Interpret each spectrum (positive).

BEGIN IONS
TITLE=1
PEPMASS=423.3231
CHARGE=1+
81.0700 15 C6H9+
95.0858 43 C7H11+
107.0855 28 C8H11+
109.1010 33 C8H13+
119.0857 18 C9H11+
121.1013 24 C9H13+
123.1169 19 C9H15+
135.1166 33 C10H15+
147.1168 15 C11H15+
149.1327 19 C11H17+
162.9794 18
180.9895 71
189.1640 27 C14H21+
191.1798 24 C14H23+
269.2261 17 C20H29+ loss of C7H15NaO2
273.2217 14 C19H29O+ loss of C8H15NaO
405.3532 35
423.3213 100 C27H44NaO2+ (precursor)
END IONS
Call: C27H44NaO2+; most likely C27H44O2 as [M+Na]+. No structure assigned. tR 7.4 min.
Possible structures for C27H44O2 [M+Na]+ (probability): alfacalcidol, C=C1C(=CC=C2CCCC3(C)C2CCC3C(C)CCCC(C)C)CC(O)CC1O 27%; Calcidiol, C=C1CCC(O)CC1=CC=C1CCCC2(C)C1CCC2C(C)CCCC(C)(C)O 17%; 7-Oxocholesterol, CC(C)CCCC(C)C1CCC2C3C(=O)C=C4CC(O)CCC4(C)C3CCC12C 4%; C=C1CCC(O)CC1=CC=C1CCCC2(C)C1CCC2C(C)CCC(O)C(C)C 4%; 22-Hydroxyvitamin D3, C=C1CCC(O)CC1=CC=C1CCCC2(C)C1CCC2C(C)C(O)CCC(C)C 3%; something else 45%

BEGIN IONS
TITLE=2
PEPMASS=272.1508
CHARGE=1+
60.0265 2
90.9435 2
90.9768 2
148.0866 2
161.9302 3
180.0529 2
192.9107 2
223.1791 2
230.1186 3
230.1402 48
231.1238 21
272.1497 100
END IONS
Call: Likely inorganic or metal-containing ion. A better scan would help confirm this. tR 10.2 min.

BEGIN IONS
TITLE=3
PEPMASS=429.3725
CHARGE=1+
57.0704 7 C4H9+
69.0703 12 C5H9+
81.0701 21 C6H9+
83.0854 7 C6H11+
95.0855 12 C7H11+
107.0850 7 C8H11+
109.1013 13 C8H13+
121.1012 8 C9H13+
133.1011 6 C10H13+
135.1165 9 C10H15+
145.1010 7 C11H13+
147.1165 7 C11H15+
157.1012 11 C12H13+
159.1177 8 C12H15+
175.1122 8 C12H15O+
393.3516 16 C29H45+ loss of 2 H2O
411.3614 23 C29H47O+ loss of H2O
429.3728 100 C29H49O2+ (precursor)
END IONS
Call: Tentatively CCC(CCC(C)C1CCC2C3C(=O)C=C4CC(O)CCC4(C)C3CCC12C)C(C)C or a related isomer (C29H48O2, [M+H]+). Likely class: Steroids and steroid derivatives. tR 7.5 min.
Possible structures for C29H48O2 [M+H]+ (probability): CCC(CCC(C)C1CCC2C3C(=O)C=C4CC(O)CCC4(C)C3CCC12C)C(C)C 36%; Stigmastane-3,6-dione, CCC(CCC(C)C1CCC2C3CC(=O)C4CC(=O)CCC4(C)C3CCC12C)C(C)C 8%; CCC(CCC(C)C1CCC2C3C(C=O)=C4CC(O)CCC4(C)C3CCC12C)C(C)C 4%; CCC(CCC(C)C1CCC2C3C(=O)C(=O)C4CCCCC4(C)C3CCC12C)C(C)C 3%; something else 49%

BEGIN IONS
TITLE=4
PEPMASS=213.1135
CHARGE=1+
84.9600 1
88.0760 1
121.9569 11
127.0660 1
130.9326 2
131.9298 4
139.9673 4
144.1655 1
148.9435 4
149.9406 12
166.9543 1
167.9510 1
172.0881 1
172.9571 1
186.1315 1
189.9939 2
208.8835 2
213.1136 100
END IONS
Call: Likely inorganic or metal-containing ion. tR 10.2 min.

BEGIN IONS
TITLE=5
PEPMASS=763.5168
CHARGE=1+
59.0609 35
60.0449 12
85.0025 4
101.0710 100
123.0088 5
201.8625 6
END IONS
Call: Low-mass fragments fit 101.0710 C4H9N2O+, 60.0449 C2H6NO+, 59.0609 C2H7N2+. tR 8.3 min.

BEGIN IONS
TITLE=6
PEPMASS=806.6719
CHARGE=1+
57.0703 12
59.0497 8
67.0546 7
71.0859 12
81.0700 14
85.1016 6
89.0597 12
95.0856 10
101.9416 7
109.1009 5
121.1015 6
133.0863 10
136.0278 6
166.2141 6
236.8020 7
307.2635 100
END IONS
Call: Low-mass fragments fit 133.0863 C6H13O3+, 121.1015 C9H13+, 109.1009 C8H13+, 95.0856 C7H11+, 89.0597 C4H9O2+, 85.1016 C6H13+, 81.0700 C6H9+, 71.0859 C5H11+, 67.0546 C5H7+, 59.0497 C3H7O+, 57.0703 C4H9+. tR 7.7 min.

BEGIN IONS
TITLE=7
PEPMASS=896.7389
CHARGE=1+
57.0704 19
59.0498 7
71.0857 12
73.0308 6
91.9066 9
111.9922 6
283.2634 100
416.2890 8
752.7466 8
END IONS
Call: Low-mass fragments fit 71.0857 C5H11+, 59.0498 C3H7O+, 57.0704 C4H9+. tR 8.4 min.

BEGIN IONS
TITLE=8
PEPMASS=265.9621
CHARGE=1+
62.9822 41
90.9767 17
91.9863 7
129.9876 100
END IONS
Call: Likely inorganic or metal-containing ion. tR 9.5 min.

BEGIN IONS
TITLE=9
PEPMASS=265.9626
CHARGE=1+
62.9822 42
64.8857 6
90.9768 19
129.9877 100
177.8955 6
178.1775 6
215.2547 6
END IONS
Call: Likely inorganic or metal-containing ion. tR 10.1 min.

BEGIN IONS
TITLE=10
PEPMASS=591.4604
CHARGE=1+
59.0495 8 C3H7O+
119.0512 6
195.0998 10 C9H16NaO3+
252.0690 6
335.2184 37 C18H32NaO4+
437.0386 6
591.4597 100 C34H64NaO6+ (precursor)
END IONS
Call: Ion formula probably C34H64NaO6+. A better scan would help confirm this. tR 7.5 min.

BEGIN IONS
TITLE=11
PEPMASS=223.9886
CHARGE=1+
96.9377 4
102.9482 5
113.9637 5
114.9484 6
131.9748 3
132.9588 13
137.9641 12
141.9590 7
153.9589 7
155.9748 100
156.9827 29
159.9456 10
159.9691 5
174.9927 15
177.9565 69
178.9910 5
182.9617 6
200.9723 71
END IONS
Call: Likely inorganic or metal-containing ion. tR 10.2 min.

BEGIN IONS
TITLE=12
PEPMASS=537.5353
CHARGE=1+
53.8948 4
107.0945 4
281.2953 38 C18H37N2+
282.2793 100 C18H36NO+
299.3053 23 C18H39N2O+
433.7513 5
437.1102 6
537.5306 6 C34H69N2O2+ (precursor)
END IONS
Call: Likely N-[2-(hexadecanoylamino)ethyl]hexadecanamide, CCCCCCCCCCCCCCCC(=O)NCCNC(=O)CCCCCCCCCCCCCCC or a close isomer (C34H68N2O2, [M+H]+). Likely class: Fatty Acyls. tR 9.6 min.
Possible structures for C34H68N2O2 [M+H]+ (probability): N-[2-(hexadecanoylamino)ethyl]hexadecanamide, CCCCCCCCCCCCCCCC(=O)NCCNC(=O)CCCCCCCCCCCCCCC 72%; 2-hexyl-N-[2-(2-hexyldecanoylamino)ethyl]decanamide, CCCCCCCCC(CCCCCC)C(=O)NCCNC(=O)C(CCCCCC)CCCCCCCC 4%; something else 24%

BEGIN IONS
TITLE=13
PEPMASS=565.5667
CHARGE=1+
59.0497 9 C3H7O+
281.2957 26 C18H37N2+
282.2794 100 C18H36NO+
299.3064 20 C18H39N2O+
309.3265 27 C20H41N2+
310.3108 90 C20H40NO+
327.3363 17 C20H43N2O+
565.5669 7 C36H73N2O2+ (precursor)
END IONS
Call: Likely N-[2-(hexadecanoylamino)ethyl]octadecanamide, CCCCCCCCCCCCCCCCCC(=O)NCCNC(=O)CCCCCCCCCCCCCCC or a close isomer (C36H72N2O2, [M+H]+). Likely class: Fatty Acyls. tR 7.7 min.
Possible structures for C36H72N2O2 [M+H]+ (probability): N-[2-(hexadecanoylamino)ethyl]octadecanamide, CCCCCCCCCCCCCCCCCC(=O)NCCNC(=O)CCCCCCCCCCCCCCC 73%; something else 27%

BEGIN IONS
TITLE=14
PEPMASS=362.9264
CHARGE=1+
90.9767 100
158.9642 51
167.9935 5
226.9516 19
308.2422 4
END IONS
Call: Likely salt cluster ion: C5H5O10Na6+. tR 10.2 min.

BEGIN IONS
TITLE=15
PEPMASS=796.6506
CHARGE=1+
57.0704 11 C4H9+
71.0858 10 C5H11+
85.1013 4
86.8955 3
89.0603 5
91.9073 4
117.0922 4
133.0864 4
227.2006 100 C14H27O2+
366.0737 4
END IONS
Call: Likely CCCCCCCCCCCCCOCCOCCOCCOCCOCCOCCOCCOCCOCCOC(=O)CCCCCCCCCCC or a close isomer (C43H86O11, [M+NH4]+). Likely class: Fatty Acyls. tR 7.8 min.
Possible structures for C43H86O11 [M+NH4]+ (probability): CCCCCCCCCCCCCOCCOCCOCCOCCOCCOCCOCCOCCOCCOC(=O)CCCCCCCCCCC 74%; something else 26%

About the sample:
Species: Homo sapiens
Mass spectrometer: Q Exactive
Material: saliva swab
Time: day 7
Extract: methanol-water (4:1)
Method: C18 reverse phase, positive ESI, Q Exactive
Clinical group: Staphylococcus aureus device infection
Treatment: bacteriophage therapy with antibiotics
Project: Bacteriophage
Accession: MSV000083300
